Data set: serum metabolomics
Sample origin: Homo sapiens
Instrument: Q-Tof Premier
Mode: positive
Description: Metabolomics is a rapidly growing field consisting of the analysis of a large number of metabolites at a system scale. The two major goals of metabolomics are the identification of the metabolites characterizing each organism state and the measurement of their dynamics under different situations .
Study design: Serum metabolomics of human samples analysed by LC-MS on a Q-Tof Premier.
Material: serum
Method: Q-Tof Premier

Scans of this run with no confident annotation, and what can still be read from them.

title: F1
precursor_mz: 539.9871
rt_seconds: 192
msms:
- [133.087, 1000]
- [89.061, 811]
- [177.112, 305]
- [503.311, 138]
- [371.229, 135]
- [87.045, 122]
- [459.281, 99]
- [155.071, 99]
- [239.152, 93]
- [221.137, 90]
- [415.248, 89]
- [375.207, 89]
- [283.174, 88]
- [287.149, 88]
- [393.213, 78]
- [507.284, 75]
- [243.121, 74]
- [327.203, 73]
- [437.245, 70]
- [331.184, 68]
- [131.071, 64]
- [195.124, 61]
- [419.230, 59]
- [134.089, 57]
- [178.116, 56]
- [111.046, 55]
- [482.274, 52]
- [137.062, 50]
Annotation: Small ions: 111.046 C6H7O2+, 89.061 C4H9O2+, 87.045 C4H7O2+. No confident formula. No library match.

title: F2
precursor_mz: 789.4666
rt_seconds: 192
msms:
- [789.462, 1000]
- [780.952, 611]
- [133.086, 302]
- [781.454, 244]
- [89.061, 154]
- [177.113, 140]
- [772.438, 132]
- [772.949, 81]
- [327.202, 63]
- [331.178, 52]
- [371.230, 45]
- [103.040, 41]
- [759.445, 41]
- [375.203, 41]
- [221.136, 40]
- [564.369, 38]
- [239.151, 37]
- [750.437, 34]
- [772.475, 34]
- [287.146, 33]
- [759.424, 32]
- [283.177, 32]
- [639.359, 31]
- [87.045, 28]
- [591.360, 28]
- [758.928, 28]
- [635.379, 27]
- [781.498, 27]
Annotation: Small ions: 103.040 C4H7O3+, 89.061 C4H9O2+. No confident formula. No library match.

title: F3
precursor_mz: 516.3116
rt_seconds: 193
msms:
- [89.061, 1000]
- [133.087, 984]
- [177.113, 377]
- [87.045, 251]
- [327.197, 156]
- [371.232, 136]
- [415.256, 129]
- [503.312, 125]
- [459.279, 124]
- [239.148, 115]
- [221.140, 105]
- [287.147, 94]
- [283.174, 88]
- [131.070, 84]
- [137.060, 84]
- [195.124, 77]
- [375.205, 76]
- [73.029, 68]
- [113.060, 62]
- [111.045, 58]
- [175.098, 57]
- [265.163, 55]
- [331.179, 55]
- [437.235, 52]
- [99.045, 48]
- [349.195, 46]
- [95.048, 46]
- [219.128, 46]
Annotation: Small ions: 89.061 C4H9O2+, 87.045 C4H7O2+, 73.029 C3H5O2+. No confident formula. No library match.

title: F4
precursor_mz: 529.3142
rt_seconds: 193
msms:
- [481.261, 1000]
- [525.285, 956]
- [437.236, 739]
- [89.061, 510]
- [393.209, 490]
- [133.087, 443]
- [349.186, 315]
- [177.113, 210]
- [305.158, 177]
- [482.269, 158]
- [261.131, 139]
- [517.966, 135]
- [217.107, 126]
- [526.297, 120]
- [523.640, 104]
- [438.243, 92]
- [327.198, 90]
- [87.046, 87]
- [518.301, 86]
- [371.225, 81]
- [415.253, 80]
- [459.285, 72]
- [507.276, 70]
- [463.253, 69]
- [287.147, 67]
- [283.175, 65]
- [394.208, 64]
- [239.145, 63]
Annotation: Small ions: 89.061 C4H9O2+, 87.046 C4H7O2+. No confident formula. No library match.

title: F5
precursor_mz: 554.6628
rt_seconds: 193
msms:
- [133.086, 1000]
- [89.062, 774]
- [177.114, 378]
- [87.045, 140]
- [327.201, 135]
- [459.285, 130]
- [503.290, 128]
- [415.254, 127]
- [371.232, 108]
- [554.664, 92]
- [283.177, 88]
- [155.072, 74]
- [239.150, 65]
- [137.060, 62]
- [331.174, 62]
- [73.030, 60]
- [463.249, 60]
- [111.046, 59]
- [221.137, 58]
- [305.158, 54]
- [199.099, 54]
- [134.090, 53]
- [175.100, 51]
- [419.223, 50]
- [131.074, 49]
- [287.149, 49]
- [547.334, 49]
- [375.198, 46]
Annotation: Small ions: 89.062 C4H9O2+, 87.045 C4H7O2+. No confident formula. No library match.

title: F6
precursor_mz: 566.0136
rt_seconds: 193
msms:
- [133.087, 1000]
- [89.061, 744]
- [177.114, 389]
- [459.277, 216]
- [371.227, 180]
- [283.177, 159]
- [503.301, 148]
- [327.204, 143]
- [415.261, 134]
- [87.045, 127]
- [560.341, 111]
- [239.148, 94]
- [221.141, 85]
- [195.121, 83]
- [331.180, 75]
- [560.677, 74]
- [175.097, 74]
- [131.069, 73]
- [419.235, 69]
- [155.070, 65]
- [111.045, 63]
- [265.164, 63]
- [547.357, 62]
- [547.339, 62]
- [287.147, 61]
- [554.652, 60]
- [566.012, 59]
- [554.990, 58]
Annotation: Small ions: 89.061 C4H9O2+, 87.045 C4H7O2+. No confident formula. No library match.

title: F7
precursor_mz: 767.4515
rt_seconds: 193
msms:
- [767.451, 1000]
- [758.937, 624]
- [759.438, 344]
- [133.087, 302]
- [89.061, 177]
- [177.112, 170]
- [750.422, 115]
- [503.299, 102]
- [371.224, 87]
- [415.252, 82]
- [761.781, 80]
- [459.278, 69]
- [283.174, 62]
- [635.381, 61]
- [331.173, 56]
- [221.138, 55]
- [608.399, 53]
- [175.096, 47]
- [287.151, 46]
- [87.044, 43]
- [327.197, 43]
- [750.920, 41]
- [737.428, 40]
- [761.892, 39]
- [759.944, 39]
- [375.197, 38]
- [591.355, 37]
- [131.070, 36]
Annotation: Small ions: 89.061 C4H9O2+, 87.044 C4H7O2+. No confident formula. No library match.

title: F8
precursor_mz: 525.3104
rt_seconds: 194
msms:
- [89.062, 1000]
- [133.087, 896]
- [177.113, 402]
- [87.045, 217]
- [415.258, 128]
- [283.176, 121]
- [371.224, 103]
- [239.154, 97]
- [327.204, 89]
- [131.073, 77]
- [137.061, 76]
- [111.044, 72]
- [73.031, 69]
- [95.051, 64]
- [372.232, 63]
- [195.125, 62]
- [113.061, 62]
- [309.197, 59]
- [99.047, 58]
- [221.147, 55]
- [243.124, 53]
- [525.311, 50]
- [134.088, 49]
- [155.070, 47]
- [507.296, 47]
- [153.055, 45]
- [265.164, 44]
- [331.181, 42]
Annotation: Small ions: 113.061 C6H9O2+, 87.045 C4H7O2+. No confident formula. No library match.

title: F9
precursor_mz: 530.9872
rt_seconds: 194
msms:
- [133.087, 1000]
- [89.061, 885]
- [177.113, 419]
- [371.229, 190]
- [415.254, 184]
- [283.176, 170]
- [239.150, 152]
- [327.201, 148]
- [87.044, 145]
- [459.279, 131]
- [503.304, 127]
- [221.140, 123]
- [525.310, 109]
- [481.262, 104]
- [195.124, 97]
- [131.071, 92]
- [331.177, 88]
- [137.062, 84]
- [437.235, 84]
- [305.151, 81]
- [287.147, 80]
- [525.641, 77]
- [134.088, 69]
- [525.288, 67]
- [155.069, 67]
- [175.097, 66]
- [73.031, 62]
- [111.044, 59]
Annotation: Small ions: 89.061 C4H9O2+, 87.044 C4H7O2+. No confident formula. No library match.

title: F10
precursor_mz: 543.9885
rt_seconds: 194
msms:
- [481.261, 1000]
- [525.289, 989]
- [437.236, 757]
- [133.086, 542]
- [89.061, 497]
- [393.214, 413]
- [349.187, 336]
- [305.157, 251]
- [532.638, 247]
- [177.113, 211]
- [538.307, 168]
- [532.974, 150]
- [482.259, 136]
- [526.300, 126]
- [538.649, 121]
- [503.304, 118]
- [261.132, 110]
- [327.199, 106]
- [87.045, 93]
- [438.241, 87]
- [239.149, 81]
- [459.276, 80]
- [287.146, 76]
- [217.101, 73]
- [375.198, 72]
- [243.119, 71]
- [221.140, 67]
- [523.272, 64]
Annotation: Small ions: 89.061 C4H9O2+, 87.045 C4H7O2+. No confident formula. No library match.

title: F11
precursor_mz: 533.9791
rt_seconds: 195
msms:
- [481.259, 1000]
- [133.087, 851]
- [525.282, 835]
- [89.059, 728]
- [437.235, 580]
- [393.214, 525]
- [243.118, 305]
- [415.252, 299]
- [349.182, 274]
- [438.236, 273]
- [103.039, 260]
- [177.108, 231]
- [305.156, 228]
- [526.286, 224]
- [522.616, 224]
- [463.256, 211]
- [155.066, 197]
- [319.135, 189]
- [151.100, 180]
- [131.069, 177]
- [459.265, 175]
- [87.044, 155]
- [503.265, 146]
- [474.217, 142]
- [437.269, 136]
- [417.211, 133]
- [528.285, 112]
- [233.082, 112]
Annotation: Small ions: 103.039 C4H7O3+, 89.059 C4H9O2+, 87.044 C4H7O2+. No confident formula. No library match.

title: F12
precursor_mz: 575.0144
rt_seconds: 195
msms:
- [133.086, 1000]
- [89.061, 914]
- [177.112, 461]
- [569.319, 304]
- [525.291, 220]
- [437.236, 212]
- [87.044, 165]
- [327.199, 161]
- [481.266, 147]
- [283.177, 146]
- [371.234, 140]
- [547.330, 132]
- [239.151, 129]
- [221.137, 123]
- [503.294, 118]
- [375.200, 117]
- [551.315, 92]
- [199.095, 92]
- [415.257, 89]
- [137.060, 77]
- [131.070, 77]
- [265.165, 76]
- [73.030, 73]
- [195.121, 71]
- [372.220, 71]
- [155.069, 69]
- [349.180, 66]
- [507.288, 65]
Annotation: Small ions: 89.061 C4H9O2+, 87.044 C4H7O2+, 73.030 C3H5O2+. No confident formula. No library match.

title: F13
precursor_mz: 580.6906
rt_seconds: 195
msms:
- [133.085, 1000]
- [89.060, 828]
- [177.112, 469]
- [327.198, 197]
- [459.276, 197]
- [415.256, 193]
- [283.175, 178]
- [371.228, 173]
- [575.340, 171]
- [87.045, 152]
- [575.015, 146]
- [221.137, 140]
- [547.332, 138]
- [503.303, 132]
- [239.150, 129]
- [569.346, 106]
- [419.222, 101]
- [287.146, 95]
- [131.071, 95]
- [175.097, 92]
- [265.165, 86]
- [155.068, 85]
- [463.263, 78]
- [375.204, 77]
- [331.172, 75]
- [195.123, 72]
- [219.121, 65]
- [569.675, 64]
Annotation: Small ions: 89.060 C4H9O2+, 87.045 C4H7O2+. No confident formula. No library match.

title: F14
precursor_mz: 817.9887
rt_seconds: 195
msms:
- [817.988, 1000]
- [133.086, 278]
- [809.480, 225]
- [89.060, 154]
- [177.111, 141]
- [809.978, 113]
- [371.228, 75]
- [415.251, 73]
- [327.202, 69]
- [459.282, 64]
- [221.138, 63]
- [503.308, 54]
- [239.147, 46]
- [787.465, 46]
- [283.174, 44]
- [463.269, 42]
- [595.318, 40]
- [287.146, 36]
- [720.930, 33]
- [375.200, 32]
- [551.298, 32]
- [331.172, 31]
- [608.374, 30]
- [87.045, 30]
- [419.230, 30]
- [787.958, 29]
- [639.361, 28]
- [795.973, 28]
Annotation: Small ions: 89.060 C4H9O2+, 87.045 C4H7O2+. No confident formula. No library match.

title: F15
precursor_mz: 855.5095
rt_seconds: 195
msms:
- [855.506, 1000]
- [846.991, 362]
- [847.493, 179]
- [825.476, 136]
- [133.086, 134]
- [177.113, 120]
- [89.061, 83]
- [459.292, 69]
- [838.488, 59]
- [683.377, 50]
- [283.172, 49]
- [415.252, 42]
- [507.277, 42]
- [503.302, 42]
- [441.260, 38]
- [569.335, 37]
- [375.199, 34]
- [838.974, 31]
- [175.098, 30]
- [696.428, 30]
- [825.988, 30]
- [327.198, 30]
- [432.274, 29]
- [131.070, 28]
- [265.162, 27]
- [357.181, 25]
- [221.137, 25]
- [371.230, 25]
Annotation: Losses from the precursor: NH3 to 838.488. Small ions: 89.061 C4H9O2+. No confident formula. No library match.

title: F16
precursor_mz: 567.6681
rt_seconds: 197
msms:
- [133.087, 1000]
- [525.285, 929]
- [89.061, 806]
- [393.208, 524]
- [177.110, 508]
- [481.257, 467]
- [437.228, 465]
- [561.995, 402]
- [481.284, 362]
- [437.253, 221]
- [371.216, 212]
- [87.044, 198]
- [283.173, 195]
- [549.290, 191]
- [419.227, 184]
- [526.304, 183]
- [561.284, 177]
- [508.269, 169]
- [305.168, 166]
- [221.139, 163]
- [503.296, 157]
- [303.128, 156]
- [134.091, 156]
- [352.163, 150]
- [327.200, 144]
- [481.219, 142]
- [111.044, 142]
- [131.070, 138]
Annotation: Small ions: 89.061 C4H9O2+, 87.044 C4H7O2+. No confident formula. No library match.

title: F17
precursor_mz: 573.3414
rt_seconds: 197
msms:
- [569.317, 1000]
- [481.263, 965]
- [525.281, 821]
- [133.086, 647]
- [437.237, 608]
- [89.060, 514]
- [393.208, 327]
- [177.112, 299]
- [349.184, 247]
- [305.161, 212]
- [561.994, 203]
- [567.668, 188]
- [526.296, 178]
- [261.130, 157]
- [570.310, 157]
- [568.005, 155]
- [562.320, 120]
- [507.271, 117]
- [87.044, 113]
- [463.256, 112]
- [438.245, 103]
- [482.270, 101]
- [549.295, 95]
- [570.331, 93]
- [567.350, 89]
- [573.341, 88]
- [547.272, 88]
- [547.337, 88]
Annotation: Small ions: 89.060 C4H9O2+, 87.044 C4H7O2+. No confident formula. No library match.

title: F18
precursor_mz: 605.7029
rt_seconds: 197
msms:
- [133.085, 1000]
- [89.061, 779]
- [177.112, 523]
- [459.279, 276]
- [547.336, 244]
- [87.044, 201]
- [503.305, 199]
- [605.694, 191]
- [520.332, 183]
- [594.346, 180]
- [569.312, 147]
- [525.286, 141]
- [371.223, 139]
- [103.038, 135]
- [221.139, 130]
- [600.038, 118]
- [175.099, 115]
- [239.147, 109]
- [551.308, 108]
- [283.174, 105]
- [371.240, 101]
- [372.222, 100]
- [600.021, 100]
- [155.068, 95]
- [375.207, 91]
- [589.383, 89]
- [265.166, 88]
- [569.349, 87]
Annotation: Small ions: 103.038 C4H7O3+, 89.061 C4H9O2+, 87.044 C4H7O2+. No confident formula. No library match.

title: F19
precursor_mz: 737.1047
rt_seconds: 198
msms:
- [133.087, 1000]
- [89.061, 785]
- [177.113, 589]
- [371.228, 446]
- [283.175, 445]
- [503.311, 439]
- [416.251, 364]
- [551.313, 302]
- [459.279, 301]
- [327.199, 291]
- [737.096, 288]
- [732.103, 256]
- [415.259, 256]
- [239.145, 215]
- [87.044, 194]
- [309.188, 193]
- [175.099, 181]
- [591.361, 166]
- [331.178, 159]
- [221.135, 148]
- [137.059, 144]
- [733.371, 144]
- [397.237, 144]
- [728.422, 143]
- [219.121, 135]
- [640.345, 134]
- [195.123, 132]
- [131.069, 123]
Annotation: Small ions: 89.061 C4H9O2+, 87.044 C4H7O2+. No confident formula. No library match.
